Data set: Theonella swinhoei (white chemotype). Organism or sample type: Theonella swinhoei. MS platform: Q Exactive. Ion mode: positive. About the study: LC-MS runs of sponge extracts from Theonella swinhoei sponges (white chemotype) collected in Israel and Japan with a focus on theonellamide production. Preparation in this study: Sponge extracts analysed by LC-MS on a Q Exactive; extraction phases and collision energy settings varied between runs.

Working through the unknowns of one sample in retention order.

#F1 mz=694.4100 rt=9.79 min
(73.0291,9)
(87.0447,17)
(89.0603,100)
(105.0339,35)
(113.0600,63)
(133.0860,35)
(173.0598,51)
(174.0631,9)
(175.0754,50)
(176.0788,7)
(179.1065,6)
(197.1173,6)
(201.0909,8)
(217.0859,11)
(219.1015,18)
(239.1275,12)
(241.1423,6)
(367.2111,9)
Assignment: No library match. Formula: undetermined. Low-mass fragments fit 113.0600 C6H9O2+, 89.0603 C4H9O2+, 87.0447 C4H7O2+, 73.0291 C3H5O2+. Commonly read as 89.0603 (polyethylene glycol unit), though other structures fit.

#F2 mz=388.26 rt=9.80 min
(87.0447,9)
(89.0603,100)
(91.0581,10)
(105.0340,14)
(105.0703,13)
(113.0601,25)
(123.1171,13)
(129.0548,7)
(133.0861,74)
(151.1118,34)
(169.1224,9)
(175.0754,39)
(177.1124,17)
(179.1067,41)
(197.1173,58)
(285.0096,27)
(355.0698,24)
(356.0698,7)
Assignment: Likely siloxane background ion. A better scan would help confirm this. (p = 0.93)

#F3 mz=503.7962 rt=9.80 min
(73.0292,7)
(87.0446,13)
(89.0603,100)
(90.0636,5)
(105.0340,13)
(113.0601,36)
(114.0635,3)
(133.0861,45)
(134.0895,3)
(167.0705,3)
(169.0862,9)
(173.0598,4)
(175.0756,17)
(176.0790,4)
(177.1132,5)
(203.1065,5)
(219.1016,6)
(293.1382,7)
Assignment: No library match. Formula: undetermined. Low-mass fragments fit 113.0601 C6H9O2+, 89.0603 C4H9O2+, 87.0446 C4H7O2+, 73.0292 C3H5O2+. Commonly read as 89.0603 (polyethylene glycol unit), though other structures fit.

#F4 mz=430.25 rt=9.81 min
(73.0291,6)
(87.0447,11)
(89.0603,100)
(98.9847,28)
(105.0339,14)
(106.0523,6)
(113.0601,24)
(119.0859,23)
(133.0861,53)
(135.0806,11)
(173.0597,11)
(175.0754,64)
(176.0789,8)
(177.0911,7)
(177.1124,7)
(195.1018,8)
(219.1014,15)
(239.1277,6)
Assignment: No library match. Formula: undetermined. Low-mass fragments fit 119.0859 C9H11+, 113.0601 C6H9O2+, 89.0603 C4H9O2+, 87.0447 C4H7O2+, 73.0291 C3H5O2+. Commonly read as 89.0603 (polyethylene glycol unit), though other structures fit.

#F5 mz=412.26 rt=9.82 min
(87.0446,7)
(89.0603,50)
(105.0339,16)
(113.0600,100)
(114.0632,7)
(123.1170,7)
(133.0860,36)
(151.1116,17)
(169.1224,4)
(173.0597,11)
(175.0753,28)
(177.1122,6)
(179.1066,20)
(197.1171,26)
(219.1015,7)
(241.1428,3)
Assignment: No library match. Formula: undetermined. Low-mass fragments fit 123.1170 C9H15+, 113.0600 C6H9O2+, 89.0603 C4H9O2+, 87.0446 C4H7O2+. Commonly read as 89.0603 (polyethylene glycol unit), though other structures fit.

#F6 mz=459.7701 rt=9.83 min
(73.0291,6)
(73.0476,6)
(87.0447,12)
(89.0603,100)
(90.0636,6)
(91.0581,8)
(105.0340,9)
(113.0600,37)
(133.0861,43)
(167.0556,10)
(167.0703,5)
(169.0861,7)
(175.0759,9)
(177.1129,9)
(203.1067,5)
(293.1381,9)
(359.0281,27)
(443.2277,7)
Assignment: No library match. Formula: undetermined. Low-mass fragments fit 113.0600 C6H9O2+, 89.0603 C4H9O2+, 87.0447 C4H7O2+, 73.0291 C3H5O2+. Commonly read as 89.0603 (polyethylene glycol unit), though other structures fit.

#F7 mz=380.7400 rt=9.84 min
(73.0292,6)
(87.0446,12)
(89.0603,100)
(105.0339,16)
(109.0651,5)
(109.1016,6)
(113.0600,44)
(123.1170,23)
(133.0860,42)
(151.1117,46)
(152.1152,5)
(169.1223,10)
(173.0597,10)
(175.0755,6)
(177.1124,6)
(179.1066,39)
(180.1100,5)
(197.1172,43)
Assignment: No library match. Formula: undetermined. Low-mass fragments fit 123.1170 C9H15+, 113.0600 C6H9O2+, 109.1016 C8H13+, 109.0651 C7H9O+, 89.0603 C4H9O2+, 87.0446 C4H7O2+, 73.0292 C3H5O2+. Commonly read as 89.0603 (polyethylene glycol unit), though other structures fit.

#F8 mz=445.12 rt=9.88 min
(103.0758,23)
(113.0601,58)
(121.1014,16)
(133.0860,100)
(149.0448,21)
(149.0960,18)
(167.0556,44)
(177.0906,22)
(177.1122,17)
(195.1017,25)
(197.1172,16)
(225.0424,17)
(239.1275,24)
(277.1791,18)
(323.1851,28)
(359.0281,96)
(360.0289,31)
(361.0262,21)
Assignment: Likely siloxane background ion. A better scan would help confirm this. (p = 0.93)

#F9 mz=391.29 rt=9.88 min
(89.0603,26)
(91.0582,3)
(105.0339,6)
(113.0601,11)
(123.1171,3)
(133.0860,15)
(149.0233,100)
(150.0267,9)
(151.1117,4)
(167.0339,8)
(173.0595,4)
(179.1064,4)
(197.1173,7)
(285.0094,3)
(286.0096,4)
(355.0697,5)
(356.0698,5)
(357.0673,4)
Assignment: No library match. Formula: undetermined. Low-mass fragments fit 113.0601 C6H9O2+, 89.0603 C4H9O2+. Commonly read as 89.0603 (polyethylene glycol unit), though other structures fit.

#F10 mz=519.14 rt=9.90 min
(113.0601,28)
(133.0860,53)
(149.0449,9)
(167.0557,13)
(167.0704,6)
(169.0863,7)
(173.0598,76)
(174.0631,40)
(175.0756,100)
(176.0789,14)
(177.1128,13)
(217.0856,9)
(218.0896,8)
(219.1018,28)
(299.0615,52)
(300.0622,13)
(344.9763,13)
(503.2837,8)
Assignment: Likely metal adduct ion. A better scan would help confirm this. (p = 0.77)

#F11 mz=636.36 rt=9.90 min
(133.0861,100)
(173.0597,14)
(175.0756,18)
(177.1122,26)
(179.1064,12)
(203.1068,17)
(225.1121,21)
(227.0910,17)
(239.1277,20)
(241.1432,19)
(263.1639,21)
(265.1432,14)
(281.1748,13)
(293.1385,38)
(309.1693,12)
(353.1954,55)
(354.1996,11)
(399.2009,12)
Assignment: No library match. Formula: undetermined.

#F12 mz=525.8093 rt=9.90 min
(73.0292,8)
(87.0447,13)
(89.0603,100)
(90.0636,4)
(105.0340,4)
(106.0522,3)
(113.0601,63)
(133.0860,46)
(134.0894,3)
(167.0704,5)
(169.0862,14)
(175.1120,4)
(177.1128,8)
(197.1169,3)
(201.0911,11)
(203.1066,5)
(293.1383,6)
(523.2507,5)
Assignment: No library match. Formula: undetermined. Low-mass fragments fit 113.0601 C6H9O2+, 89.0603 C4H9O2+, 87.0447 C4H7O2+, 73.0292 C3H5O2+. Commonly read as 89.0603 (polyethylene glycol unit), though other structures fit.

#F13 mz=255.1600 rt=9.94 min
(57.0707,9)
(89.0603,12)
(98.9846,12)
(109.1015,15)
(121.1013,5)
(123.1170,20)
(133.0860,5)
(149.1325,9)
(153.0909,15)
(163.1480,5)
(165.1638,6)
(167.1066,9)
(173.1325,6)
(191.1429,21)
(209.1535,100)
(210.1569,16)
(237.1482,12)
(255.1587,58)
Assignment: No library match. Formula: undetermined. Low-mass fragments fit 123.1170 C9H15+, 121.1013 C9H13+, 109.1015 C8H13+, 89.0603 C4H9O2+, 57.0707 C4H9+.

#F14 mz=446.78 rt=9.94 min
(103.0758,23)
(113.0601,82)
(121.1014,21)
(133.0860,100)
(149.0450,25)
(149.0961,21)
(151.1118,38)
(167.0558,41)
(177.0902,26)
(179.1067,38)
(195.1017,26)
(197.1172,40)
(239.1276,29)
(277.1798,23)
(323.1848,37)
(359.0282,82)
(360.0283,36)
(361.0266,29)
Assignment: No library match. Formula: undetermined. Low-mass fragments fit 121.1014 C9H13+, 113.0601 C6H9O2+, 103.0758 C5H11O2+.

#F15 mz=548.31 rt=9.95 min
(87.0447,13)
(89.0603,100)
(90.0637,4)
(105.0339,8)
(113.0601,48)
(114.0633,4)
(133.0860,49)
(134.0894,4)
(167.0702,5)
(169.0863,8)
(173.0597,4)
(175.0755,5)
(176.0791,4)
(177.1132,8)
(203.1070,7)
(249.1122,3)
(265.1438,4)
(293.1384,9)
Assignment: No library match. Formula: undetermined. Low-mass fragments fit 113.0601 C6H9O2+, 89.0603 C4H9O2+, 87.0447 C4H7O2+. Commonly read as 89.0603 (polyethylene glycol unit), though other structures fit.

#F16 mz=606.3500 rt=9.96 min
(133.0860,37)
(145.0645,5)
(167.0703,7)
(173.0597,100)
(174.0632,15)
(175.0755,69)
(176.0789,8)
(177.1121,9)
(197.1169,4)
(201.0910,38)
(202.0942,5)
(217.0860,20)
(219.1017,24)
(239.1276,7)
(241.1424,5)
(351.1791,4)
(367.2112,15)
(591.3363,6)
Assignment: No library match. Formula: undetermined.

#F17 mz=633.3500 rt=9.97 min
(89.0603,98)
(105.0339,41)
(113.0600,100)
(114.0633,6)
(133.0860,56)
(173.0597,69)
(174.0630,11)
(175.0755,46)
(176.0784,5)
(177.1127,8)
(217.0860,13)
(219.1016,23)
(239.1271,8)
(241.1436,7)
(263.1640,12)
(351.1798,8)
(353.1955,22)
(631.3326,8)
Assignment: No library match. Formula: undetermined. Low-mass fragments fit 113.0600 C6H9O2+, 89.0603 C4H9O2+. Commonly read as 89.0603 (polyethylene glycol unit), though other structures fit.

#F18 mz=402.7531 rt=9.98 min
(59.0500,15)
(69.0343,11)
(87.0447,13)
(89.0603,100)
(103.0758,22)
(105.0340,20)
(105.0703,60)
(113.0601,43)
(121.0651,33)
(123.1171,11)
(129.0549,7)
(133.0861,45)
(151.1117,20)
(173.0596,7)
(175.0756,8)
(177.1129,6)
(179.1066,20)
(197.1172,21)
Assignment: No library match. Formula: undetermined. Low-mass fragments fit 129.0549 C6H9O3+, 123.1171 C9H15+, 121.0651 C8H9O+, 113.0601 C6H9O2+, 105.0703 C8H9+, 103.0758 C5H11O2+, 89.0603 C4H9O2+, 87.0447 C4H7O2+, 69.0343 C4H5O+, 59.0500 C3H7O+. Commonly read as 89.0603 (polyethylene glycol unit), though other structures fit.

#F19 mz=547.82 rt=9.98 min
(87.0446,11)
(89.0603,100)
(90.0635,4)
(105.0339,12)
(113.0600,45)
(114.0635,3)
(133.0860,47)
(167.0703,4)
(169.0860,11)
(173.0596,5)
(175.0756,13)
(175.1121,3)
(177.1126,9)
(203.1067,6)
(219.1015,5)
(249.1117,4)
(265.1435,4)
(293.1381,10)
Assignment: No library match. Formula: undetermined. Low-mass fragments fit 113.0600 C6H9O2+, 89.0603 C4H9O2+, 87.0446 C4H7O2+. Commonly read as 89.0603 (polyethylene glycol unit), though other structures fit.

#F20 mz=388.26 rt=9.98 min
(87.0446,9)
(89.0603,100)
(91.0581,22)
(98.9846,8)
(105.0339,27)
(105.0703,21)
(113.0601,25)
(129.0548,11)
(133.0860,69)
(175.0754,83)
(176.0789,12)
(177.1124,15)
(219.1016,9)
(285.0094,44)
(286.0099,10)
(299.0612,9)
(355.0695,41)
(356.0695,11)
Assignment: Likely siloxane background ion. A better scan would help confirm this. (p = 0.93)

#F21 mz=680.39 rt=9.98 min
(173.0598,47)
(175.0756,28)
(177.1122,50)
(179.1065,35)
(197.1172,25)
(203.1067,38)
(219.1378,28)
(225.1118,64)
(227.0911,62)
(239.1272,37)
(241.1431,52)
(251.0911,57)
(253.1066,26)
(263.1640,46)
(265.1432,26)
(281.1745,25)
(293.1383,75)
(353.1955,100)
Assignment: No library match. Formula: undetermined.

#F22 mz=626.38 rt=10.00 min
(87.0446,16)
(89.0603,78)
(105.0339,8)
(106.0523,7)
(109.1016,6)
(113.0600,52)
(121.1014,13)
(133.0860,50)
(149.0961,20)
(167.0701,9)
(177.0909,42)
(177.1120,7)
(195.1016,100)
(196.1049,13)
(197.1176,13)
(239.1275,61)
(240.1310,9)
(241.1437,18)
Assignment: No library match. Formula: undetermined. Low-mass fragments fit 121.1014 C9H13+, 113.0600 C6H9O2+, 109.1016 C8H13+, 89.0603 C4H9O2+, 87.0446 C4H7O2+. Commonly read as 89.0603 (polyethylene glycol unit), though other structures fit.

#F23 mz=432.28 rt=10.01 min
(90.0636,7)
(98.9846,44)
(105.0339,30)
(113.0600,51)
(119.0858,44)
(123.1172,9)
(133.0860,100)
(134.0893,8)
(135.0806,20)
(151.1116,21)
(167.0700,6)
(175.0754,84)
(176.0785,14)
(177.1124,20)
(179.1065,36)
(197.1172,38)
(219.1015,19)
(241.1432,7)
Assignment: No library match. Formula: undetermined. Low-mass fragments fit 123.1172 C9H15+, 119.0858 C9H11+, 113.0600 C6H9O2+.

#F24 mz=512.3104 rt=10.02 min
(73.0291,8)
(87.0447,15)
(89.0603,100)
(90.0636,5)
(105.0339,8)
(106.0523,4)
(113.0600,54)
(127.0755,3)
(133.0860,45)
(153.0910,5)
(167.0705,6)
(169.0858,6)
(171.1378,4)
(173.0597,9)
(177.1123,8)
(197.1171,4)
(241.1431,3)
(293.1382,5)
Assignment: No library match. Formula: undetermined. Low-mass fragments fit 113.0600 C6H9O2+, 89.0603 C4H9O2+, 87.0447 C4H7O2+, 73.0291 C3H5O2+. Commonly read as 89.0603 (polyethylene glycol unit), though other structures fit.

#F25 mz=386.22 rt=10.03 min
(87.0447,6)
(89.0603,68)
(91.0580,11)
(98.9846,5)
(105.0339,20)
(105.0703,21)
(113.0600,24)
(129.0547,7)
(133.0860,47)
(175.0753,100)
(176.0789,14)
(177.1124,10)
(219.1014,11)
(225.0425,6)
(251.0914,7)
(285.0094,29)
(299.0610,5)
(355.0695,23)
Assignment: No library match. Formula: undetermined. Low-mass fragments fit 113.0600 C6H9O2+, 105.0703 C8H9+, 89.0603 C4H9O2+, 87.0447 C4H7O2+. Commonly read as 89.0603 (polyethylene glycol unit), though other structures fit.
